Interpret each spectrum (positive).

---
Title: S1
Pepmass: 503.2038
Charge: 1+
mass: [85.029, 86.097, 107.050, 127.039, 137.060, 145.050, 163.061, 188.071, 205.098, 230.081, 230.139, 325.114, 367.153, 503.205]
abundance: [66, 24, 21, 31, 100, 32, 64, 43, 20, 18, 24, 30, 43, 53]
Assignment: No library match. Formula: undetermined. Small ions: 163.061 C6H11O5+, 127.039 C6H7O3+, 107.050 C7H7O+, 86.097 C5H12N+, 85.029 C4H5O2+. Possible markers: 163.061 (hexose oxonium), 86.097 (leucine or isoleucine immonium). Elutes at 431 s.

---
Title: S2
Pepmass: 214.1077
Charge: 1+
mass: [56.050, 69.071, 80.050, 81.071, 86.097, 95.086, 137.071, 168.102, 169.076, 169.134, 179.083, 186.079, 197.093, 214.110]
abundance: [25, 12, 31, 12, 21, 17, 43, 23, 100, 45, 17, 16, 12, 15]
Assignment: Best ion formula, uncertain: C10H16NO4+. Some main peaks are unassigned, so the spectrum may be mixed. Elutes at 454 s.

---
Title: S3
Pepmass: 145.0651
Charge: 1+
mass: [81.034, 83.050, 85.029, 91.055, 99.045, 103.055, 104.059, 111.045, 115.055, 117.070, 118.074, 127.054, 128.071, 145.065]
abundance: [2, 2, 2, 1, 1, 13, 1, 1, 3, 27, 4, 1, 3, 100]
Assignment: Ion C10H9O+, likely [M+H]+ of C10H8O; structure open. Elutes at 447 s.
Ranked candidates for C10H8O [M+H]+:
  O=C1CC2c3ccccc3C12 (in silico), p=0.08
  tricyclo[5.2.1.02,6]deca-1,6,8-trien-3-one, O=C1CCC2=C3C=CC(=C12)C3, p=0.05
  Naphthalene 1,2-oxide, C1=CC2OC2c2ccccc21, p=0.05
  none of these, p=0.82
Peaks:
  m/z 81.034 C5H5O+
  m/z 91.055 C7H7+
  m/z 103.055 C8H7+
  m/z 115.055 C9H7+
  m/z 117.070 C9H9+
  m/z 127.054 C10H7+
  m/z 145.065 precursor

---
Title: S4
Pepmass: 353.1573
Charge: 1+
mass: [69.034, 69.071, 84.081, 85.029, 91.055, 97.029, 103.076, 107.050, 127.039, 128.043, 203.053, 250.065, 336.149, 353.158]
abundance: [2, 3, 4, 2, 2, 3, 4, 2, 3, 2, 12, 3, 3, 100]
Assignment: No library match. Formula: undetermined. Small ions: 127.039 C6H7O3+, 107.050 C7H7O+, 103.076 C5H11O2+, 97.029 C5H5O2+, 91.055 C7H7+, 85.029 C4H5O2+, 84.081 C5H10N+, 69.034 C4H5O+. Possible markers: 91.055 (benzyl or tropylium), 84.081 (lysine or pipecolate immonium). Elutes at 439 s.

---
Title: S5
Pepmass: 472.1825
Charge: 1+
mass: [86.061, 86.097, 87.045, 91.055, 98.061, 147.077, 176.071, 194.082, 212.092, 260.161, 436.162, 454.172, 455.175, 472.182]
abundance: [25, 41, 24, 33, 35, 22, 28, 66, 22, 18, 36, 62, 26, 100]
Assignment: Ion C21H30NO11+, likely [M+H]+ of C21H29NO11; structure open. Elutes at 444 s.
Peaks:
  m/z 86.061 C4H8NO+
  m/z 86.097 C5H12N+
  m/z 87.045 C4H7O2+
  m/z 91.055 C7H7+
  m/z 98.061 C5H8NO+
  m/z 176.071 C10H10NO2+
  m/z 194.082 C10H12NO3+
  m/z 212.092 C10H14NO4+
  m/z 436.162 C21H26NO9+
  m/z 454.172 C21H28NO10+
  m/z 472.182 precursor

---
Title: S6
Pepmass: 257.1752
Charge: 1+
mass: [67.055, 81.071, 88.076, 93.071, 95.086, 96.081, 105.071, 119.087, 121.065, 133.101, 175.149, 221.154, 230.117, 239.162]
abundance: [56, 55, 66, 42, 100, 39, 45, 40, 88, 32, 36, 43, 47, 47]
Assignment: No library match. Formula: undetermined. Precursor loses 2 H2O to 221.154. Small ions: 96.081 C6H10N+, 95.086 C7H11+, 81.071 C6H9+. Elutes at 456 s.

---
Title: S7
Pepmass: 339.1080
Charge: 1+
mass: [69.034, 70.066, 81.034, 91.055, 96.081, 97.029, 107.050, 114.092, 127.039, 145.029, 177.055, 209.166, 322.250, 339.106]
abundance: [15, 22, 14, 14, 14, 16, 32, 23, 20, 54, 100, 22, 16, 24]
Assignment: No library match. Formula: undetermined. Precursor loses C6H10O5 to 177.055. Small ions: 127.039 C6H7O3+, 114.092 C6H12NO+, 107.050 C7H7O+, 97.029 C5H5O2+, 96.081 C6H10N+, 91.055 C7H7+, 81.034 C5H5O+, 70.066 C4H8N+, 69.034 C4H5O+. Possible markers: 70.066 (proline immonium). Elutes at 453 s.

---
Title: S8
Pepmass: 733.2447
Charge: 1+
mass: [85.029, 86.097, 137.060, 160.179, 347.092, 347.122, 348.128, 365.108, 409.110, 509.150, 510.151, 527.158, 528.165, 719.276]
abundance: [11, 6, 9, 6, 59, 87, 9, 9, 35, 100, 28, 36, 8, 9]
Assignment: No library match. Formula: undetermined. Small ions: 86.097 C5H12N+, 85.029 C4H5O2+. Elutes at 428 s.

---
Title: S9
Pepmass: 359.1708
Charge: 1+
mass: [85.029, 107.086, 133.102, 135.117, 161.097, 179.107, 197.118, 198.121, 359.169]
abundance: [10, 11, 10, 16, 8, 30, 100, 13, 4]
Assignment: Tentatively CC1(C)CC(OC2OC(CO)C(O)C(O)C2O)CC2(C)OC(=O)C=C12 or a related isomer (C17H26O8, [M+H]+). Elutes at 426 s.
Ranked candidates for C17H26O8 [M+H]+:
  CC1(C)CC(OC2OC(CO)C(O)C(O)C2O)CC2(C)OC(=O)C=C12, p=0.61
  none of these, p=0.39
Peaks:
  m/z 85.029 C4H5O2+
  m/z 107.086 C8H11+
  m/z 133.102 C10H13+
  m/z 135.117 C10H15+
  m/z 161.097 C11H13O+
  m/z 179.107 C11H15O2+
  m/z 197.118 C11H17O3+
  m/z 359.169 precursor

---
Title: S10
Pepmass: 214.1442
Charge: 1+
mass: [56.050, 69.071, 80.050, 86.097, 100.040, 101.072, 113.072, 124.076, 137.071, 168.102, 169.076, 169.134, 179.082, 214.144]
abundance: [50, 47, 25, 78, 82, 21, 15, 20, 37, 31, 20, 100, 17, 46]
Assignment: Ion C11H20NO3+, likely [M+H]+ of C11H19NO3; structure open. Elutes at 450 s.
Peaks:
  m/z 56.050 C3H6N+
  m/z 69.071 C5H9+
  m/z 80.050 C5H6N+
  m/z 86.097 C5H12N+
  m/z 100.040 C4H6NO2+
  m/z 124.076 C7H10NO+
  m/z 168.102 C9H14NO2+
  m/z 214.144 precursor

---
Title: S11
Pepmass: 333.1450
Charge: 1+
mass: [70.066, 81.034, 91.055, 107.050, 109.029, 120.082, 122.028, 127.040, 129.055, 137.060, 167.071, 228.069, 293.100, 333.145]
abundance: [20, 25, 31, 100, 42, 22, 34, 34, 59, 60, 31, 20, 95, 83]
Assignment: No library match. Formula: undetermined. Small ions: 137.060 C8H9O2+, 129.055 C6H9O3+, 127.040 C6H7O3+, 120.082 C8H10N+, 109.029 C6H5O2+, 107.050 C7H7O+, 91.055 C7H7+, 81.034 C5H5O+. Possible markers: 120.082 (phenylalanine immonium), 91.055 (benzyl or tropylium). Elutes at 432 s.

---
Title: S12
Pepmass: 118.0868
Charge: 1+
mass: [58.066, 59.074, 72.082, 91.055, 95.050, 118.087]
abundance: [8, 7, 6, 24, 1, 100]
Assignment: Ion formula C5H12NO2+; adduct and structure open. Elutes at 432 s.

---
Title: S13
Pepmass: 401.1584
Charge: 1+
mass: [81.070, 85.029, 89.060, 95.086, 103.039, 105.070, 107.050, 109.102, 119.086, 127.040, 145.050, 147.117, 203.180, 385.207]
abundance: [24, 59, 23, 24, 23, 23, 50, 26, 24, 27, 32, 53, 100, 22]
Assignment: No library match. Formula: undetermined. Small ions: 147.117 C11H15+, 127.040 C6H7O3+, 119.086 C9H11+, 109.102 C8H13+, 107.050 C7H7O+, 105.070 C8H9+, 103.039 C4H7O3+, 95.086 C7H11+, 89.060 C4H9O2+, 85.029 C4H5O2+, 81.070 C6H9+. Possible markers: 89.060 (polyethylene glycol unit). Elutes at 450 s.

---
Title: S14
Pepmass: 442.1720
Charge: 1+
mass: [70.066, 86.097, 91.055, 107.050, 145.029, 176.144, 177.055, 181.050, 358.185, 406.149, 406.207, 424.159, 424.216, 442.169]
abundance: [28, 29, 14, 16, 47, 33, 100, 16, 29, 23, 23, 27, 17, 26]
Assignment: Best ion formula, uncertain: C20H28NO10+. Elutes at 450 s.
Peaks:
  m/z 91.055 C7H7+
  m/z 107.050 C7H7O+
  m/z 145.029 C9H5O2+
  m/z 176.144 C12H18N+
  m/z 177.055 C10H9O3+
  m/z 181.050 C9H9O4+
  m/z 442.169 precursor

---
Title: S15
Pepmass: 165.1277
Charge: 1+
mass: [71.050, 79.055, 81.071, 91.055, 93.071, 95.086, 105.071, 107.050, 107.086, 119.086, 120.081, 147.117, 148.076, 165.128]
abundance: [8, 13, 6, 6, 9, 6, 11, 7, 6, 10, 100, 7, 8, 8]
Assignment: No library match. Formula: undetermined. Small ions: 147.117 C11H15+, 120.081 C8H10N+, 119.086 C9H11+, 107.086 C8H11+, 107.050 C7H7O+, 105.071 C8H9+, 95.086 C7H11+, 93.071 C7H9+, 91.055 C7H7+, 81.071 C6H9+, 79.055 C6H7+. Possible markers: 120.081 (phenylalanine immonium). Elutes at 447 s.

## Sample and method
Species: Cyrtopodium glutiniferum
Instrument: Q Exactive Plus
Preparation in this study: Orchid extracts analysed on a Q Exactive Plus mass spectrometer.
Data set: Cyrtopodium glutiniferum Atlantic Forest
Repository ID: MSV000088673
